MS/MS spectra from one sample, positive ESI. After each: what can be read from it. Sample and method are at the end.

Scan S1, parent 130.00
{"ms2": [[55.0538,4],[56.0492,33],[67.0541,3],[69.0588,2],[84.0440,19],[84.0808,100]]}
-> Likely inorganic or metal-containing ion. A better scan would help confirm this. Estimated probability 0.78. Retention 83 s.

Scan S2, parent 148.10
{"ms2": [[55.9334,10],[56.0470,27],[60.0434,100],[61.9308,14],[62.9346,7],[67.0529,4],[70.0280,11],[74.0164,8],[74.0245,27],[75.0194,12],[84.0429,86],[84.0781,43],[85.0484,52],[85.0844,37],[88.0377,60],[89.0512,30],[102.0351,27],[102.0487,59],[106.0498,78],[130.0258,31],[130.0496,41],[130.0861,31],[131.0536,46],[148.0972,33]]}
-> Likely inorganic or metal-containing ion. A better scan would help confirm this. Estimated probability 0.78. Retention 82 s.

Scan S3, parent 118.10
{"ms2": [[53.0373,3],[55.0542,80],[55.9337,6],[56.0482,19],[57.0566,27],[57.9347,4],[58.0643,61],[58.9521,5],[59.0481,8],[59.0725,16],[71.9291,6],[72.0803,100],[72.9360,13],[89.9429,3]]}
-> Formula: undetermined. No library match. Retention 82 s.

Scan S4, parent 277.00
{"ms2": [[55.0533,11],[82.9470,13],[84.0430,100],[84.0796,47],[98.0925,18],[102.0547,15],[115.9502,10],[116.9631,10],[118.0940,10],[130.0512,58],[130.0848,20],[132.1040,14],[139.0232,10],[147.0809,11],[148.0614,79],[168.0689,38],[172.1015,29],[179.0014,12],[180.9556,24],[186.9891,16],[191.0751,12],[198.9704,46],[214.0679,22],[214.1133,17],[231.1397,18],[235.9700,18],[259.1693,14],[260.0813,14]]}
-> Likely inorganic or metal-containing ion. A better scan would help confirm this. Estimated probability 0.78. Retention 83 s.

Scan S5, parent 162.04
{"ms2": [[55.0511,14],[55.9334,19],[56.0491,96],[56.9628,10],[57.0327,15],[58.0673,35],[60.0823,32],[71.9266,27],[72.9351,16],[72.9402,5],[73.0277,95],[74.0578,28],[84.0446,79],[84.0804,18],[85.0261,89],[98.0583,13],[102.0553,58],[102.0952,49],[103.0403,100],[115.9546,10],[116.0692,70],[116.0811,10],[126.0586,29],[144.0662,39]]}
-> Formula: undetermined. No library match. Retention 83 s.

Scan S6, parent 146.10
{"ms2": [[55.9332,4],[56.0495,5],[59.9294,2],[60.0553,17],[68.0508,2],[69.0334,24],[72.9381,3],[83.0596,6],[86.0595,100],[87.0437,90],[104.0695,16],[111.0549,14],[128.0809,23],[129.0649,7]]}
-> Likely inorganic or metal-containing ion. A better scan would help confirm this. Estimated probability 0.78. Retention 82 s.

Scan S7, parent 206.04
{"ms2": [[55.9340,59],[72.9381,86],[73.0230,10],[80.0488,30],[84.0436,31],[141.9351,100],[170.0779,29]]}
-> Likely inorganic or metal-containing ion. A better scan would help confirm this. Estimated probability 0.78. Retention 81 s.

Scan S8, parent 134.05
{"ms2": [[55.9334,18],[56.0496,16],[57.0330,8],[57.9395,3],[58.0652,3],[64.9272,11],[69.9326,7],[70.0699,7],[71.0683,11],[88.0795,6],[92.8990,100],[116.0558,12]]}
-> Likely inorganic or metal-containing ion. A better scan would help confirm this. Estimated probability 0.78. Retention 82 s.

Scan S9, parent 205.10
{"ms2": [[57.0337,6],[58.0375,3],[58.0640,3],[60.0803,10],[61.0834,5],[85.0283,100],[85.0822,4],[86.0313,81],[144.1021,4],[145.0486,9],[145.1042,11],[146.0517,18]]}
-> Likely inorganic or metal-containing ion. A better scan would help confirm this. Estimated probability 0.78. Retention 82 s.

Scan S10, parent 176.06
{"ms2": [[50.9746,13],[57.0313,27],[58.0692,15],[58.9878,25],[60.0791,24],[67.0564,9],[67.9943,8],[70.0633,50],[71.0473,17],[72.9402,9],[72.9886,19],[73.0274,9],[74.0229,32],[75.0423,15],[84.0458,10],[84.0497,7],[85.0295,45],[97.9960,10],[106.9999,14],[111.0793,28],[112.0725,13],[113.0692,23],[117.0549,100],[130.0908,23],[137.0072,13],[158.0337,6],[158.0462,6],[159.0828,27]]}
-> Likely inorganic or metal-containing ion. A better scan would help confirm this. Estimated probability 0.78. Retention 84 s.

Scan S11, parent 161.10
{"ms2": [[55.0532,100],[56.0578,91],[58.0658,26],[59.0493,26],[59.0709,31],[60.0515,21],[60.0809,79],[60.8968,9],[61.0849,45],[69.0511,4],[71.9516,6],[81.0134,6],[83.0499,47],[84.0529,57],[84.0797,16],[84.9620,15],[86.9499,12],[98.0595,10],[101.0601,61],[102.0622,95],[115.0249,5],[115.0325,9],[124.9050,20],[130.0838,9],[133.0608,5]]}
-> Likely inorganic or metal-containing ion. A better scan would help confirm this. Estimated probability 0.78. Retention 82 s.

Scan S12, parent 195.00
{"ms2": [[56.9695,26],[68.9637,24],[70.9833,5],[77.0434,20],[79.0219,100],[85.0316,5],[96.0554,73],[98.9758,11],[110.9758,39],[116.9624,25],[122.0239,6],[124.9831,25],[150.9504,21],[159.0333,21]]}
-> Likely inorganic or metal-containing ion. A better scan would help confirm this. Estimated probability 0.78. The spectrum may be mixed. Retention 83 s.

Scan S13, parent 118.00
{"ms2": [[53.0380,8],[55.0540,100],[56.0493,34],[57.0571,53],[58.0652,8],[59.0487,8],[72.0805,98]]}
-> Likely inorganic or metal-containing ion. A better scan would help confirm this. Estimated probability 0.78. Retention 82 s.

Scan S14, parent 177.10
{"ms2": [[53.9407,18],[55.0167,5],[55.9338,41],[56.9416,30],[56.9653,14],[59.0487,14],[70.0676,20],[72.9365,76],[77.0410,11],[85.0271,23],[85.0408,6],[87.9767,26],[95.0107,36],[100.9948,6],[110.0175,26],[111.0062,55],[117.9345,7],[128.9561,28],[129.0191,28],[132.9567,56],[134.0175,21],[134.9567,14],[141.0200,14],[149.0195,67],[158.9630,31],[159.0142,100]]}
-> Likely inorganic or metal-containing ion. A better scan would help confirm this. Estimated probability 0.78. Retention 82 s.

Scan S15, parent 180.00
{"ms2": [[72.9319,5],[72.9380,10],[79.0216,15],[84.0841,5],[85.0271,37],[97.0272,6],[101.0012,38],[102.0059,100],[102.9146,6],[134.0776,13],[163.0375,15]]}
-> Likely inorganic or metal-containing ion. A better scan would help confirm this. Estimated probability 0.78. Retention 83 s.

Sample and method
Sample origin: Mus musculus
Acquired on: ABI Sciex 5600 TripleTOF
Genotype: wild type
Treatment: PCB126
Material: serum
Sample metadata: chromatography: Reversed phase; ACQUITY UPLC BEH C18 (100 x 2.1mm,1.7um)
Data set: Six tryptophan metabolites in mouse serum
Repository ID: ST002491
